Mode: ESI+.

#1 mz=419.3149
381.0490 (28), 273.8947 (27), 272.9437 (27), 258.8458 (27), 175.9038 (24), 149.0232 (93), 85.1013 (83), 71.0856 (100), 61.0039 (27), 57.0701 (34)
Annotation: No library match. Candidate ion formulas, none certain: C26H43O4+, score 0.73. The first would be C26H42O4 as [M+H]+. Assuming C26H43O4+: peaks explained: 149.0232 C8H5O3+, 85.1013 C6H13+, 71.0856 C5H11+, 57.0701 C4H9+.

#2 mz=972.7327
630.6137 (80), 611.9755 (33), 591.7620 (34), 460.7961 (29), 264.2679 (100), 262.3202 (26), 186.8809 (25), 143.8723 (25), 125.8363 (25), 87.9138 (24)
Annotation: Probably Hex2Cer 42:2;O2, C54H101NO13, as [M+H]+.

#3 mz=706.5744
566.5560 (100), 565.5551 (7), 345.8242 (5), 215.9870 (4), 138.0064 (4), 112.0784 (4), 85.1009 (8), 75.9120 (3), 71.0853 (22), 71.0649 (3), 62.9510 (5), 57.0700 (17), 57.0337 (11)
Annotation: Ion formula probably C39H81NO7P+.

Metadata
Organism: Homo sapiens
Mass spectrometer: Thermo Q Exactive Orbitrap
Preparation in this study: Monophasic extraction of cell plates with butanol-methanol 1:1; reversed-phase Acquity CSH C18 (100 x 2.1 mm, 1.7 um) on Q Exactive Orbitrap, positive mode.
Material: prostate cancer cells
Genotype: THEM6 overexpression
Extract: butanol-methanol 1:1
Strain: CWR22res
Sample metadata: condition: CWR22res_T6_OE
Study: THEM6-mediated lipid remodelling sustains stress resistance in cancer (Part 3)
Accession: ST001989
